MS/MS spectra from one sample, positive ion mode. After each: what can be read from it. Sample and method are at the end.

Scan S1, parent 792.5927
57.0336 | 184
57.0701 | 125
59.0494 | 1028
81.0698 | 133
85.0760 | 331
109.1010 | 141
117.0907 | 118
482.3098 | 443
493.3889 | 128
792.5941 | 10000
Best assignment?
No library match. Formula: undetermined. Fragments with one fitting formula: 117.0907 C6H13O2+, 109.1010 C8H13+, 85.0760 C4H9N2+, 81.0698 C6H9+, 59.0494 C3H7O+, 57.0701 C4H9+, 57.0336 C3H5O+. tR 10.5 min.

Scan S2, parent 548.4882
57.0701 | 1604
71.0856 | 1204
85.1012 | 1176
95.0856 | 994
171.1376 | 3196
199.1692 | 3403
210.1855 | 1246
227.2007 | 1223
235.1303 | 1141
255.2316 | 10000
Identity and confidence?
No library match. Tentative formulas, best first: C31H66NO6+, score 0.79. The first would be C31H62O6 as [M+NH4]+. If C31H66NO6+: fragments: 255.2316 C16H31O2+, 227.2007 C14H27O2+, 210.1855 C13H24NO+, 199.1692 C12H23O2+, 171.1376 C10H19O2+, 95.0856 C7H11+, 85.1012 C6H13+, 71.0856 C5H11+, 57.0701 C4H9+. tR 10.3 min.

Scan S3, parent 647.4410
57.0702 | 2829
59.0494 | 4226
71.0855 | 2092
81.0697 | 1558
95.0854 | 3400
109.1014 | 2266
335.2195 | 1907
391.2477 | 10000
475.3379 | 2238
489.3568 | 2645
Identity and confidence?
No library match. Formula: undetermined. Fragments with one fitting formula: 109.1014 C8H13+, 95.0854 C7H11+, 81.0697 C6H9+, 71.0855 C5H11+, 59.0494 C3H7O+, 57.0702 C4H9+. tR 9.7 min.

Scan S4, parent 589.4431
57.0701 | 469 = C4H9+
59.0494 | 632 = C3H7O+
71.0855 | 656 = C5H11+
81.0697 | 374 = C6H9+
85.1011 | 251 = C6H13+
95.0854 | 549 = C7H11+
277.1413 | 494 = C14H22NaO4+
291.1936 | 443 = C16H28NaO3+
305.1715 | 1699 = C16H26NaO4+
589.4438 | 10000 = precursor
What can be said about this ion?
Best ion formula, uncertain: C34H62NaO6+. (p = 0.57). tR 10.1 min.

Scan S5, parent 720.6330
57.0702 | 673 = C4H9+
58.0654 | 622
59.0494 | 222
59.0607 | 367
71.0855 | 677 = C5H11+
85.1011 | 446 = C6H13+
89.0596 | 414
283.2628 | 10000 = C18H35O2+
284.2666 | 1005
397.2737 | 779
Best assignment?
Tentatively CCCCCCCCCCCCCCCC(=O)OCCOCCOCCOCCOCCOCCOCCCCCCCCCCCCC or a related isomer (C41H82O8, [M+NH4]+). (p = 0.52). tR 11.7 min.
Chance of each structure for C41H82O8 [M+NH4]+: CCCCCCCCCCCCCCCC(=O)OCCOCCOCCOCCOCCOCCOCCCCCCCCCCCCC (0.52) | none of these (0.48)

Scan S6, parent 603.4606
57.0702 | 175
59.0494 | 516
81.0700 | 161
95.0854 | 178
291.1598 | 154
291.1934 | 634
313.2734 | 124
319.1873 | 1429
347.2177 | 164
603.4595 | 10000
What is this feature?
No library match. Formula: undetermined. Fragments with one fitting formula: 95.0854 C7H11+, 81.0700 C6H9+, 59.0494 C3H7O+, 57.0702 C4H9+. tR 10.3 min.

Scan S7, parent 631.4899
57.0700 | 106 = C4H9+
71.0856 | 195 = C5H11+
95.0857 | 99 = C7H11+
317.1732 | 379
318.1759 | 318
319.1840 | 228
319.2231 | 1060 = C18H32NaO3+
347.2151 | 82
375.2508 | 369 = C21H36NaO4+
631.4896 | 10000 = precursor
Annotation?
Best ion formula, uncertain: C37H68NaO6+. tR 10.5 min.

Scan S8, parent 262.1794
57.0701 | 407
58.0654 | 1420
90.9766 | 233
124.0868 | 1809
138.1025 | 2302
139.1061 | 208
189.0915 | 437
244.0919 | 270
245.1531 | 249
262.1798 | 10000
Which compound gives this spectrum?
The ion is C16H24NO2+. This scan alone may not settle the call. tR 12.1 min.

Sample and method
Source given for the study: built environment
Instrument: Q Exactive
Sample metadata: material: plastic surface swab; method: C18 positive ESI Q Exactive Plus; surface location: counter top; extract: 50% ethanol; setting: office building
Data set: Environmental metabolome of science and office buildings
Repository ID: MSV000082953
